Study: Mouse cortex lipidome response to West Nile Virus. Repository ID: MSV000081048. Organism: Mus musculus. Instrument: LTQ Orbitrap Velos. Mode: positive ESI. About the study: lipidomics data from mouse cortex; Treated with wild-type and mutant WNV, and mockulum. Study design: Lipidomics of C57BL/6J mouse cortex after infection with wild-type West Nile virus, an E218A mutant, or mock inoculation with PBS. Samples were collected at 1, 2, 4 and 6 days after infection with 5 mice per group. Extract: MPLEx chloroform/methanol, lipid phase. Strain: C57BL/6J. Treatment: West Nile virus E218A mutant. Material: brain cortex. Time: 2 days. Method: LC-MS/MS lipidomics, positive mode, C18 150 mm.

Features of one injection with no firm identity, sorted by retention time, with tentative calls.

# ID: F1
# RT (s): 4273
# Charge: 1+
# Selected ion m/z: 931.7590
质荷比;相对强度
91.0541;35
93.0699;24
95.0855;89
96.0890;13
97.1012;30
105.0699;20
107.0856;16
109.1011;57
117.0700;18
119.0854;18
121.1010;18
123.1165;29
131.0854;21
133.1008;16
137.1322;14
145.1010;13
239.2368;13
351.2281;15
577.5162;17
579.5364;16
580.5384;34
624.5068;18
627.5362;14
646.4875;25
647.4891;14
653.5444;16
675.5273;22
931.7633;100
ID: Ion formula probably C59H102NaO6+.

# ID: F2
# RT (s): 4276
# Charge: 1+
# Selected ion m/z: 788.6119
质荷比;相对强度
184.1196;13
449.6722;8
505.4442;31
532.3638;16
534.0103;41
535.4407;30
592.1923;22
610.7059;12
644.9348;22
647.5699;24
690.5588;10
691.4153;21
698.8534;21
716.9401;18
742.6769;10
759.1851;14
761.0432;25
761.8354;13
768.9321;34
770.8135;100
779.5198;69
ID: Composition C44H87NO8P+; not identified further. This scan alone may not settle the call.

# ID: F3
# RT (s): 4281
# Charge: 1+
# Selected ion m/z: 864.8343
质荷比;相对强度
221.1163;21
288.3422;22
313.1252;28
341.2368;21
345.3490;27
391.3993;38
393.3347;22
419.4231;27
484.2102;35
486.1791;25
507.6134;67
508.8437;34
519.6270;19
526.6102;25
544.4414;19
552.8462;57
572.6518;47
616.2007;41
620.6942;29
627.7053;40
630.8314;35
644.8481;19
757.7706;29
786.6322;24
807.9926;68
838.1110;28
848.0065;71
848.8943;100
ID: Ion formula probably C55H110NO5+. This scan alone may not settle the call.

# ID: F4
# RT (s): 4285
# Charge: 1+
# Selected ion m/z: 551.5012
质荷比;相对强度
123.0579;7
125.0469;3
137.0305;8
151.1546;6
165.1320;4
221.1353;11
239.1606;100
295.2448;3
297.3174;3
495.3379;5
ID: Composition C35H67O4+; not identified further. This scan alone may not settle the call.

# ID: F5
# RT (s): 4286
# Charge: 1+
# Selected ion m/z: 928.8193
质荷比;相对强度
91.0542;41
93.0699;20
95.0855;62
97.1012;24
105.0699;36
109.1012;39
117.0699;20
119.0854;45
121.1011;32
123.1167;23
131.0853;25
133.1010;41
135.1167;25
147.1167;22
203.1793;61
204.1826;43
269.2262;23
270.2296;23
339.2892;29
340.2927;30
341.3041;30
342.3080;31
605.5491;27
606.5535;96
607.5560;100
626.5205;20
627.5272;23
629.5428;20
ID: Ion formula probably C59H108NO6+. The selected precursor is its M+2 isotope peak. Confidence 0.63.

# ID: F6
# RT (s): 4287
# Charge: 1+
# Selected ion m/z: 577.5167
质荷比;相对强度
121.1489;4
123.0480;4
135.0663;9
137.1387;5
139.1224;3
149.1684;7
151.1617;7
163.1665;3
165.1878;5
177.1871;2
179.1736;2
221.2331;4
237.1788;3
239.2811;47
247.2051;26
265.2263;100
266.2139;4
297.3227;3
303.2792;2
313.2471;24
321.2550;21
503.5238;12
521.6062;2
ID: Composition C37H69O4+; not identified further. This scan alone may not settle the call.

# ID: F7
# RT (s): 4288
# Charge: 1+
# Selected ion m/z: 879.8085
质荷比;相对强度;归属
95.0855;23;C7H11+
96.0888;9;
97.1010;10;C7H13+
98.1044;4;
109.1011;18;C8H13+
110.1043;8;
111.1167;6;C8H15+
121.1009;10;C9H13+
122.1043;4;
123.1167;8;C9H15+
124.1197;4;
135.1169;9;C10H15+
137.1320;4;C10H17+
150.1356;4;
239.2369;6;C16H31O+
240.2396;5;
247.2423;4;C18H31+
248.2447;4;
265.2523;13;C18H33O+
266.2552;13;
267.2583;7;
577.5171;12;
578.5212;55;
579.5245;100;
580.5282;73;C36H70NO4+
604.5377;20;
605.5407;41;
606.5436;36;C38H72NO4+
ID: Ion formula probably C54H107N2O6+. This scan alone may not settle the call. Confidence 0.75.

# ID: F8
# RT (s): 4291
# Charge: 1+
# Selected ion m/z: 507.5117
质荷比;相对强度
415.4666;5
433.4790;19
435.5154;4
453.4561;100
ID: Ion formula probably C34H67O2+. This scan alone may not settle the call. Much of the strong signal is not assigned to this ion.
